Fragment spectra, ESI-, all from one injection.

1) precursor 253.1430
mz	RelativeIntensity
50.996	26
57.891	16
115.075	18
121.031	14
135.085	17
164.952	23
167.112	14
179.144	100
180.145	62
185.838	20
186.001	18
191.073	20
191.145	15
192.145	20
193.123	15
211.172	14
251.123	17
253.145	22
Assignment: Ion formula C14H21O4-; adduct and structure open. This scan alone may not settle the call. Much of the strong signal is not assigned to this ion. RT = 460 s Energy setting: 15.

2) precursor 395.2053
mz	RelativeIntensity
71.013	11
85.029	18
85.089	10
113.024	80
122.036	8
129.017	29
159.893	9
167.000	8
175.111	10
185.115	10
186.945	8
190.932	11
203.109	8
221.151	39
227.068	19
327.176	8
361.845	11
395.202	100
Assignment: Tentative composition C21H31O7-. This scan alone may not settle the call. RT = 461 s Energy setting: 15.

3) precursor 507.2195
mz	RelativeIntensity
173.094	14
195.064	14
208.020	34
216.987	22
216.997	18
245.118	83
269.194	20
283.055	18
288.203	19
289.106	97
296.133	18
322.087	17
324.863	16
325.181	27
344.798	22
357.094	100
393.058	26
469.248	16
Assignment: Tentative composition C26H35O10-. This scan alone may not settle the call. Much of the strong signal is not assigned to this ion. RT = 465 s Energy setting: 15.

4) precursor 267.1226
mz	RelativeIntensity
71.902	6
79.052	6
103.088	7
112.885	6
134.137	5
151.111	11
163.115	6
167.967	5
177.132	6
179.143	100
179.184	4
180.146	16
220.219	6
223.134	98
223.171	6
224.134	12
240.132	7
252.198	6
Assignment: C14H19O5-; most likely C14H20O5 as [M-H]-. No structure assigned. This scan alone may not settle the call. RT = 468 s Energy setting: 15.
Annotated peaks: 223.134 = C13H19O3- loss of CO2; 179.143 = C12H19O- loss of C2O4
Ranked candidates for C14H20O5 [M-H]-: 31% CCCCCc1oc(CCC(=O)O)c(C(=O)O)c1C; 3% 2-(1-carboxyethyl)-4-methyl-5-pentylfuran-3-carboxylic acid, CCCCCc1oc(C(C)C(=O)O)c(C(=O)O)c1C; 66% not listed

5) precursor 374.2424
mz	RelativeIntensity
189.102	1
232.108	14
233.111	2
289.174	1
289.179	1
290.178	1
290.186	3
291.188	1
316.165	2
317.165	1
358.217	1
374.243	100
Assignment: [M-H]- of C21H33N3O3; best candidate, uncertain: CC(C)(C)C(=O)Nc1cc(NC(=O)C(C)(C)C)cc(NC(=O)C(C)(C)C)c1. Likely class: Benzene and substituted derivatives. RT = 468 s Energy setting: 15.
Annotated peaks: 374.243 = C21H32N3O3- precursor; 358.217 = C20H28N3O3- loss of CH4; 316.165 = C17H22N3O3- loss of C4H10; 290.186 = C16H24N3O2- loss of C5H8O; 290.178 = C17H24NO3- loss of C4H8N2; 232.108 = C12H14N3O2-; 189.102 = C11H13N2O-
Ranked candidates for C21H33N3O3 [M-H]-: 62% CC(C)(C)C(=O)Nc1cc(NC(=O)C(C)(C)C)cc(NC(=O)C(C)(C)C)c1; 3% CC(C)(C)C(=O)Nc1ccc(NC(=O)C(C)(C)C)c(NC(=O)C(C)(C)C)c1; 35% not listed

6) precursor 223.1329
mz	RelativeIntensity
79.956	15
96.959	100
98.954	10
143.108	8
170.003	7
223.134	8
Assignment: Ion formula C13H19O3-; adduct and structure open. This scan alone may not settle the call. Much of the strong signal is not assigned to this ion. RT = 469 s Energy setting: 15.

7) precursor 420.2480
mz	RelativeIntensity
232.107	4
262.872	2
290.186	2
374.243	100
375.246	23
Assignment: Tentative composition C22H34N3O5-. Likely class: Benzene and substituted derivatives. This ion alone may not settle the call. RT = 470 s Energy setting: 15.
Annotated peaks: 374.243 = C21H32N3O3- loss of CH2O2

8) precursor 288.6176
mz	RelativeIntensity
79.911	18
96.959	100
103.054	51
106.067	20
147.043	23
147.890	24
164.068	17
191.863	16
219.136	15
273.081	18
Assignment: Likely inorganic or metal-containing ion. This scan alone may not settle the call. RT = 474 s Energy setting: 15.

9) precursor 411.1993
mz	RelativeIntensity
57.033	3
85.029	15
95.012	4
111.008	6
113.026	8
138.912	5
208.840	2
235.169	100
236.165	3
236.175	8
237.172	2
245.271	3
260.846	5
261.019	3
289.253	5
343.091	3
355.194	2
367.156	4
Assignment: Tentative composition C21H31O8-. This scan alone may not settle the call. RT = 480 s Energy setting: 15.
Annotated peaks: 235.169 = C15H23O2-; 113.026 = C5H5O3-; 111.008 = C5H3O3-; 85.029 = C4H5O2-

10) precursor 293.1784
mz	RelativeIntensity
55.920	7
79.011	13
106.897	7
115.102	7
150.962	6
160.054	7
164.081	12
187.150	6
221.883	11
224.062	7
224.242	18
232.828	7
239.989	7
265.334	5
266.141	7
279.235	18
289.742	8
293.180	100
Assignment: Ion formula C14H29O4S-; adduct and structure open. This scan alone may not settle the call. RT = 484 s Energy setting: 15.

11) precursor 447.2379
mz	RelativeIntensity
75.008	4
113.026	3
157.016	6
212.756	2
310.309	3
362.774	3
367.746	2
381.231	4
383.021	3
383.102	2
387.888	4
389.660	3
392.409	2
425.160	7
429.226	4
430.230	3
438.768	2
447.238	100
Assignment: Tentative composition C25H35O7-. RT = 491 s Energy setting: 15.

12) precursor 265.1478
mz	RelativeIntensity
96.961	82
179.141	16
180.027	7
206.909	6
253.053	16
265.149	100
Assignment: C12H25O4S-; most likely C12H26O4S as [M-H]-. No structure assigned. Likely class: Organic sulfuric acids and derivatives. RT = 493 s Energy setting: 15.
Annotated peaks: 265.149 = C12H25O4S- precursor; 96.961 = HO4S-
Ranked candidates for C12H26O4S [M-H]-: 37% Dodecyl sulfate, CCCCCCCCCCCCOS(=O)(=O)O; 5% dodecan-5-yl hydrogen sulfate, CCCCCCCC(CCCC)OS(=O)(=O)O; 4% dodecan-4-yl hydrogen sulfate, CCCCCCCCC(CCC)OS(=O)(=O)O; 54% not listed

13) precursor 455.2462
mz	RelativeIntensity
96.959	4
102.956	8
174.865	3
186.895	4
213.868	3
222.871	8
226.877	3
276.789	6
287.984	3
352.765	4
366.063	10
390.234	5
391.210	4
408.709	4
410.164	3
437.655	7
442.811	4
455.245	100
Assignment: Ion formula C24H39O6S-; adduct and structure open. This scan alone may not settle the call. RT = 498 s Energy setting: 15.

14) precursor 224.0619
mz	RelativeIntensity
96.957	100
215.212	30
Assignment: Likely inorganic or metal-containing ion. This scan alone may not settle the call. RT = 500 s Energy setting: 15.

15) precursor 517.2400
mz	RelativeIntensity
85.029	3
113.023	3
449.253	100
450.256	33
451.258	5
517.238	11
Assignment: Ranked ion formulas (unconfirmed): C30H36F3O2S- (score 0.31, explains 96%). RT = 505 s Energy setting: 15.

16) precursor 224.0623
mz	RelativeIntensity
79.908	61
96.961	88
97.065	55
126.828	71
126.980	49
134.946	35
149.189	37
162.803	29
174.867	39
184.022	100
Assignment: Likely inorganic or metal-containing ion. This scan alone may not settle the call. RT = 507 s Energy setting: 15.

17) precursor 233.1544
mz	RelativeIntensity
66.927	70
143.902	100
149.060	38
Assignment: Tentative composition C15H21O2-. Much of the strong signal is not assigned to this ion. RT = 521 s Energy setting: 15.

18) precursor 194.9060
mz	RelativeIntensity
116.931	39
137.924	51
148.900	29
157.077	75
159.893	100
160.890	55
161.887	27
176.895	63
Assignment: Likely inorganic or metal-containing ion. This scan alone may not settle the call. RT = 522 s Energy setting: 15.

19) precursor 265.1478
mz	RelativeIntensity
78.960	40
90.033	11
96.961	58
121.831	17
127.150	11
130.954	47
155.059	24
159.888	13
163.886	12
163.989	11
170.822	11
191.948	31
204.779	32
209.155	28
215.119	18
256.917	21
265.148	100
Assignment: Tentative composition C12H25O4S-. This scan alone may not settle the call. Much of the strong signal is not assigned to this ion. RT = 524 s Energy setting: 15.

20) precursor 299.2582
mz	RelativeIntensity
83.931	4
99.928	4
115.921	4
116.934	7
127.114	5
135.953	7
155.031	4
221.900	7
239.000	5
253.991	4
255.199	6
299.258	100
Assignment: Tentative composition C18H35O3-. This scan alone may not settle the call. The spectrum may be mixed. RT = 545 s Energy setting: 15.

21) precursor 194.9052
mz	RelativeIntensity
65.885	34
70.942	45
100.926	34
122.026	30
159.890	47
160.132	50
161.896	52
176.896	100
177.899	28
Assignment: Likely inorganic or metal-containing ion. This scan alone may not settle the call. RT = 566 s Energy setting: 15.

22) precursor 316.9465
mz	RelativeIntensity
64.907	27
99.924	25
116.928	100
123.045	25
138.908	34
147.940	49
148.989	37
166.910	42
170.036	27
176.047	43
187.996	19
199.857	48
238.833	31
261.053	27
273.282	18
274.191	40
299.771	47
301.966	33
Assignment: Likely inorganic or metal-containing ion. This scan alone may not settle the call. RT = 573 s Energy setting: 15.

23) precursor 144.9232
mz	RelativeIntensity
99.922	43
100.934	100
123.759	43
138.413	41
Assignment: Likely inorganic or metal-containing ion. This scan alone may not settle the call. RT = 586 s Energy setting: 15.

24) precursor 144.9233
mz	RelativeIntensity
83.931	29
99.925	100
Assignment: Likely inorganic or metal-containing ion. This scan alone may not settle the call. RT = 593 s Energy setting: 15.

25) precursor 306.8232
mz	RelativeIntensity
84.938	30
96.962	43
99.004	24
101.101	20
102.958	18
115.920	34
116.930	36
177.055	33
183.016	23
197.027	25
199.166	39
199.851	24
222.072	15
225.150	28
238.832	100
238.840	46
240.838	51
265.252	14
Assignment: Likely inorganic or metal-containing ion. This scan alone may not settle the call. The spectrum may be mixed. RT = 599 s Energy setting: 15.

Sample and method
Mass spectrometer: Waters SYNAPT G2-S
